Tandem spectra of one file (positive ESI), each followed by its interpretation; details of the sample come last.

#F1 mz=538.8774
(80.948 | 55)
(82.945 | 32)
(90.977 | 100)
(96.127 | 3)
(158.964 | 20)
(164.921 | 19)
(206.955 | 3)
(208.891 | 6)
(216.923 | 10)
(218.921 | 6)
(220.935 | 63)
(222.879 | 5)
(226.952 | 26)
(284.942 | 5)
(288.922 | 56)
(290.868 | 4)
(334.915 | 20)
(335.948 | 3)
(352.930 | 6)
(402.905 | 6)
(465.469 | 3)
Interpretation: Likely inorganic or metal-containing ion. Confidence 0.80. Retention 0.6 min.

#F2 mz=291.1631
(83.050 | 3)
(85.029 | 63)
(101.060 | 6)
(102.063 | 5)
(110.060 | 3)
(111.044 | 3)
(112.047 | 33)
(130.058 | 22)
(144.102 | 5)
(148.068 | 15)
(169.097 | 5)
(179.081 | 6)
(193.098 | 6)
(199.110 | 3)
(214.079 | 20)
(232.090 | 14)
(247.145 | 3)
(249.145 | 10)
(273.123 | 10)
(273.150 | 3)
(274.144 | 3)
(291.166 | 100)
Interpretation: Mass differences fit C3H9N to 232.090. Fragments with one fitting formula: 101.060 C5H9O2+, 85.029 C4H5O2+, 83.050 C5H7O+. No confident formula. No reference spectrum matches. Retention 1.7 min.

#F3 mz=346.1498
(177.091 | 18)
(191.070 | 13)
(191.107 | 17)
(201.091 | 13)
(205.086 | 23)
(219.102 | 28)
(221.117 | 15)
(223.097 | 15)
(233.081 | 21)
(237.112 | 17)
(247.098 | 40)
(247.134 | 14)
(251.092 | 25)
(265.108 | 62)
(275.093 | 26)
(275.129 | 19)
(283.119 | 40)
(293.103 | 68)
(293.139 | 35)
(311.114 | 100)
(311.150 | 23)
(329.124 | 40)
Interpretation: Ion C15H24NO8+, likely [M+NH4]+ of C15H20O8; structure open. Confidence 0.99. Retention 3.6 min.
Peak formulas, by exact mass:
- 329.124 = C15H21O8+ (loss of NH3)
- 283.119 = C14H19O6+ (loss of CH5NO2)
- 251.092 = C13H15O5+ (loss of C2H9NO3)
- 247.098 = C14H15O4+ (loss of CH9NO4)
- 237.112 = C13H17O4+
- 233.081 = C13H13O4+
- 223.097 = C12H15O4+
- 221.117 = C13H17O3+
- 219.102 = C13H15O3+
- 205.086 = C12H13O3+
- 201.091 = C13H13O2+
- 191.107 = C12H15O2+
- 177.091 = C11H13O2+

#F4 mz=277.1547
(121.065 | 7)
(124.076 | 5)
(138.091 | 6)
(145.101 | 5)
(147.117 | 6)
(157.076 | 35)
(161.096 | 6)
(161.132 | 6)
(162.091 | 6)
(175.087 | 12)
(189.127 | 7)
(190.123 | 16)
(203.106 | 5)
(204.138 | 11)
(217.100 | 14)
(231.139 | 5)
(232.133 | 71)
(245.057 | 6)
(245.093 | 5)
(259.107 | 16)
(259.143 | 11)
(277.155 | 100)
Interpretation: Ion formula probably C15H21N2O3+. Confidence 0.62. Retention 4.5 min.
Peak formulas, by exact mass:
- 277.155 = precursor
- 232.133 = C14H18NO2+ (loss of CH3NO)
- 204.138 = C13H18NO+ (loss of C2H3NO2)
- 190.123 = C12H16NO+ (loss of C3H5NO2)
- 189.127 = C13H17O+ (loss of C2H4N2O2)
- 175.087 = C10H11N2O+
- 162.091 = C10H12NO+
- 161.132 = C12H17+
- 161.096 = C11H13O+
- 157.076 = C10H9N2+
- 147.117 = C11H15+
- 145.101 = C11H13+
- 138.091 = C8H12NO+
- 124.076 = C7H10NO+
- 121.065 = C8H9O+

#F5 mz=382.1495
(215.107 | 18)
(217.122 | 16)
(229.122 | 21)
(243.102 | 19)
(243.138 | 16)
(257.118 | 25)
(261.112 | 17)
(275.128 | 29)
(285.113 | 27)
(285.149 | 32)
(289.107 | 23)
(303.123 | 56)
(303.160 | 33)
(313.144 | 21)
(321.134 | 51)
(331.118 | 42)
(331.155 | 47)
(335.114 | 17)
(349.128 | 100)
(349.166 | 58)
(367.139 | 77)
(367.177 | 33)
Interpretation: Reads as calcium adduct ion (CaC13H27N4O5Na+). Confidence 0.69. Retention 5.0 min.

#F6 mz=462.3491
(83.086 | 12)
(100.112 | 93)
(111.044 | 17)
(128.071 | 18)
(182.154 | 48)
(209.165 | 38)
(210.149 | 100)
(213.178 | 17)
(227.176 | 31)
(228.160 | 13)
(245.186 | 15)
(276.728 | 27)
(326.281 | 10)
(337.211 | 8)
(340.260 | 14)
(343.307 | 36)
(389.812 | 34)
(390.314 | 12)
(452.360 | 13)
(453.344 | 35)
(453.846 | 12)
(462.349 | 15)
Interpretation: Fragments with one fitting formula: 128.071 C6H10NO2+, 111.044 C6H7O2+, 100.112 C6H14N+, 83.086 C6H11+. No confident formula. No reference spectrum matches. Retention 5.1 min.

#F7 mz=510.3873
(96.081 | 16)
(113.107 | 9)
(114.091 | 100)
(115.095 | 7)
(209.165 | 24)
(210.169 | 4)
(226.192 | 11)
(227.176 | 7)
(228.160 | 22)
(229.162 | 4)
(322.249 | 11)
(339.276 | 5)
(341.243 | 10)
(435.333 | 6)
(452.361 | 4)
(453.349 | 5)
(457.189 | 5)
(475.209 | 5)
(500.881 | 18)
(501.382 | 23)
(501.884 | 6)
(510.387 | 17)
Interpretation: Fragments with one fitting formula: 114.091 C6H12NO+, 113.107 C6H13N2+, 96.081 C6H10N+. No confident formula. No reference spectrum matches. Retention 5.8 min.

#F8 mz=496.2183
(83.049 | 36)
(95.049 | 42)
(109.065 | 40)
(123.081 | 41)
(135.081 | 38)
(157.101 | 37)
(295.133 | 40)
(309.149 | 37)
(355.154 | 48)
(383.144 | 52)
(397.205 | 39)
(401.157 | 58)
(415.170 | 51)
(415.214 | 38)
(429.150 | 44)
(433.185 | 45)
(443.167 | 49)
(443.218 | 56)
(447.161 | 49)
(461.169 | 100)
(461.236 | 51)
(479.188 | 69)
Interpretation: Ion formula C24H34NO10+; adduct and structure open. Confidence 0.98. Retention 6.8 min.
Peak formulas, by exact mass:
- 433.185 = C23H29O8+ (loss of CH5NO2)
- 355.154 = C21H23O5+
- 157.101 = C12H13+
- 135.081 = C9H11O+
- 123.081 = C8H11O+
- 109.065 = C7H9O+
- 95.049 = C6H7O+
- 83.049 = C5H7O+

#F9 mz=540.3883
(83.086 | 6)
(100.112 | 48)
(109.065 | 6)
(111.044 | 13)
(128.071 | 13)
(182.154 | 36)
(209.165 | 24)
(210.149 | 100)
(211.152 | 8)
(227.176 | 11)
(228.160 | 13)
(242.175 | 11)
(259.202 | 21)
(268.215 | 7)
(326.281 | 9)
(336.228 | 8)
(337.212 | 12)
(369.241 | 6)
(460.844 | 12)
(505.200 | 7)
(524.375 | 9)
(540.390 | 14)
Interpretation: Fragments with one fitting formula: 128.071 C6H10NO2+, 111.044 C6H7O2+, 109.065 C7H9O+, 100.112 C6H14N+, 83.086 C6H11+. No confident formula. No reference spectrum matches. Retention 7.1 min.

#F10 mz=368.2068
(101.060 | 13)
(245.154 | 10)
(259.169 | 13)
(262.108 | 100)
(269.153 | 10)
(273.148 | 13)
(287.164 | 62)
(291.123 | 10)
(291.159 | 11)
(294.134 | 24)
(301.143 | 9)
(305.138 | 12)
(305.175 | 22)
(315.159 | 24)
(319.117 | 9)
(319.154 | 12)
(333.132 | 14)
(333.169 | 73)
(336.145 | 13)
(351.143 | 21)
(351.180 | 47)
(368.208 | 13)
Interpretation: Ion formula C19H30NO6+; adduct and structure open. Confidence 1.00. Retention 7.1 min.
Peak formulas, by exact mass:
- 368.208 = precursor
- 351.180 = C19H27O6+ (loss of NH3)
- 333.169 = C19H25O5+ (loss of H2O + NH3)
- 319.154 = C18H23O5+ (loss of CH7NO)
- 315.159 = C19H23O4+ (loss of 2 H2O + NH3)
- 305.175 = C18H25O4+ (loss of CH5NO2)
- 305.138 = C17H21O5+ (loss of C2H9NO)
- 301.143 = C18H21O4+ (loss of CH9NO2)
- 294.134 = C15H20NO5+ (loss of C4H10O)
- 291.159 = C17H23O4+ (loss of C2H7NO2)
- 291.123 = C16H19O5+ (loss of C3H11NO)
- 287.164 = C18H23O3+ (loss of CH7NO3)
- 273.148 = C17H21O3+ (loss of C2H9NO3)
- 269.153 = C18H21O2+ (loss of CH9NO4)
- 259.169 = C17H23O2+
- 245.154 = C16H21O2+
- 101.060 = C5H9O2+

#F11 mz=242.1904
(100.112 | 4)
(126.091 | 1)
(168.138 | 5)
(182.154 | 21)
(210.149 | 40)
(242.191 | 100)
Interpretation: No confident formula. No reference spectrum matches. Retention 7.2 min.

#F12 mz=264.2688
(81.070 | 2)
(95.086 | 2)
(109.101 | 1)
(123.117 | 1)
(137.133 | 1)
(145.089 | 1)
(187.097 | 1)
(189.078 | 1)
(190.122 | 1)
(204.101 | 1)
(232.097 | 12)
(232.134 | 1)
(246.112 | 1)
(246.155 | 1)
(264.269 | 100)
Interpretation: Ion formula probably C18H34N+. Retention 8.4 min.

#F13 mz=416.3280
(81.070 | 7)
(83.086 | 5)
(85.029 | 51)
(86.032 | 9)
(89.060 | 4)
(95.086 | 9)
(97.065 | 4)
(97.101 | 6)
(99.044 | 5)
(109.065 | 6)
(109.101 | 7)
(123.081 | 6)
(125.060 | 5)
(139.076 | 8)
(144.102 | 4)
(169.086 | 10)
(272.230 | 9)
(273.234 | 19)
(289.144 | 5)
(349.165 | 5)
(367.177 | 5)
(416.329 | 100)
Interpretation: Fragments with one fitting formula: 169.086 C9H13O3+, 144.102 C7H14NO2+, 139.076 C8H11O2+, 125.060 C7H9O2+, 123.081 C8H11O+, 109.101 C8H13+, 109.065 C7H9O+, 99.044 C5H7O2+, 97.101 C7H13+, 97.065 C6H9O+, 95.086 C7H11+, 89.060 C4H9O2+, 85.029 C4H5O2+, 83.086 C6H11+, 81.070 C6H9+. No confident formula. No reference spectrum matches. Retention 8.8 min.

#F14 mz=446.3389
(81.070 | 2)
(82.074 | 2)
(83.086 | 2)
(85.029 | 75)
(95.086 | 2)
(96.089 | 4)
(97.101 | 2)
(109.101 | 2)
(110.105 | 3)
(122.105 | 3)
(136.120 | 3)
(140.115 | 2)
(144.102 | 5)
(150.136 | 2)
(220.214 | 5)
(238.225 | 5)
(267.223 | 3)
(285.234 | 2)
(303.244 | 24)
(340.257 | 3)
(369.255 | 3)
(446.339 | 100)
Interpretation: Fragments with one fitting formula: 144.102 C7H14NO2+, 85.029 C4H5O2+. Ranked ion formulas (unconfirmed): C24H49NO4P+, score 0.19. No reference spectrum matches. Retention 8.9 min.

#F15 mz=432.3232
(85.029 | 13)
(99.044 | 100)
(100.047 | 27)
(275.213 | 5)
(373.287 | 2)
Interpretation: Fragments with one fitting formula: 99.044 C5H7O2+, 85.029 C4H5O2+. Ranked ion formulas (unconfirmed): C23H47NO4P+, score 0.11. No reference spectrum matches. Retention 9.1 min.

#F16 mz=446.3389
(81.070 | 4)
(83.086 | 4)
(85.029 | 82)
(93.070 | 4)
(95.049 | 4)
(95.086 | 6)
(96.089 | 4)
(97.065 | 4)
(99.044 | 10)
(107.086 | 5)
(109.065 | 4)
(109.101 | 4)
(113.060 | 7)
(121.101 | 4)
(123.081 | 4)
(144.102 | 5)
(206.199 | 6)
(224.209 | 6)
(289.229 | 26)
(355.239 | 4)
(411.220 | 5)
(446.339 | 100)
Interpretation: Fragments with one fitting formula: 144.102 C7H14NO2+, 121.101 C9H13+, 113.060 C6H9O2+, 109.101 C8H13+, 109.065 C7H9O+, 107.086 C8H11+, 99.044 C5H7O2+, 95.086 C7H11+, 95.049 C6H7O+, 85.029 C4H5O2+, 81.070 C6H9+. Ranked ion formulas (unconfirmed): C24H49NO4P+, score 0.12. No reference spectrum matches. Retention 9.4 min.

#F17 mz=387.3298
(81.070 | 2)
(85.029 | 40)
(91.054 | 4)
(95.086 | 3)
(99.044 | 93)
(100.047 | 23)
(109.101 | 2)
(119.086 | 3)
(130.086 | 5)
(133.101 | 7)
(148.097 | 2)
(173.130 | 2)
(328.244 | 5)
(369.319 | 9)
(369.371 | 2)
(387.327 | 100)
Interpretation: Ion formula probably C22H44NO4+. What was isolated is the M+1 isotope of that ion. Confidence 0.52. Retention 10.0 min.

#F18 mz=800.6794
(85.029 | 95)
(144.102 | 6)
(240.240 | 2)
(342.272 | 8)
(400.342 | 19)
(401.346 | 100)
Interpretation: Fragments with one fitting formula: 144.102 C7H14NO2+, 85.029 C4H5O2+. No confident formula. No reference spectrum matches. Retention 10.0 min.

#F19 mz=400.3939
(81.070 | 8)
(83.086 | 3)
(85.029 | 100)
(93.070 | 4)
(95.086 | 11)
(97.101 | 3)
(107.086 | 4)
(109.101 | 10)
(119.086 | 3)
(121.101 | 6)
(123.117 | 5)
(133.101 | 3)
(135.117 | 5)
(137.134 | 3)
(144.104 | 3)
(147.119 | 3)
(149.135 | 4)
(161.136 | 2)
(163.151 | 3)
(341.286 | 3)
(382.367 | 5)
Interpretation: Fragments with one fitting formula: 135.117 C10H15+, 123.117 C9H15+, 121.101 C9H13+, 109.101 C8H13+, 95.086 C7H11+, 85.029 C4H5O2+, 81.070 C6H9+. No confident formula. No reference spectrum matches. Retention 10.3 min.

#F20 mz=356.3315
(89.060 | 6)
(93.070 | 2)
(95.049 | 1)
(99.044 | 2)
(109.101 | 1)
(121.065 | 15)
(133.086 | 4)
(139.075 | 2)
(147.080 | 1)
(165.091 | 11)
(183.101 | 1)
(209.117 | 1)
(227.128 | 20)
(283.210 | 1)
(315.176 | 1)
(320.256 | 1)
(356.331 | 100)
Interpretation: Fragments with one fitting formula: 139.075 C8H11O2+, 133.086 C6H13O3+, 121.065 C8H9O+, 99.044 C5H7O2+, 93.070 C7H9+, 89.060 C4H9O2+. Commonly read as 133.086 (polyethylene glycol unit), 89.060 (polyethylene glycol unit), though other structures fit. No confident formula. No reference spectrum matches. Retention 10.5 min.

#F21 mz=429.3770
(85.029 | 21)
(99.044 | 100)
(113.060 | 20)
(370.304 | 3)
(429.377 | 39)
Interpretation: Fragments with one fitting formula: 113.060 C6H9O2+, 99.044 C5H7O2+, 85.029 C4H5O2+. Ranked ion formulas (unconfirmed): C26H53O2S+, score 0.38. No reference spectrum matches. Retention 10.5 min.

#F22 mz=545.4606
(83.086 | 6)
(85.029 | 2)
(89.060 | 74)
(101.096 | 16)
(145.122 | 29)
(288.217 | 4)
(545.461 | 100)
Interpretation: Fragments with one fitting formula: 145.122 C8H17O2+, 101.096 C6H13O+, 89.060 C4H9O2+, 83.086 C6H11+. Commonly read as 89.060 (polyethylene glycol unit), though other structures fit. Ranked ion formulas (unconfirmed): C32H65O4S+, score 0.26. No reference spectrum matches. Retention 10.6 min.

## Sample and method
Source given for the study: environmental samples
Instrument: Q Exactive
Study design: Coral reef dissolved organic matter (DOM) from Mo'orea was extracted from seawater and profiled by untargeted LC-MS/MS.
Setting: coral reef, Mo'orea
Method: Q Exactive LC-MS/MS, PPL extract
Material: seawater DOM (PPL extract)
Data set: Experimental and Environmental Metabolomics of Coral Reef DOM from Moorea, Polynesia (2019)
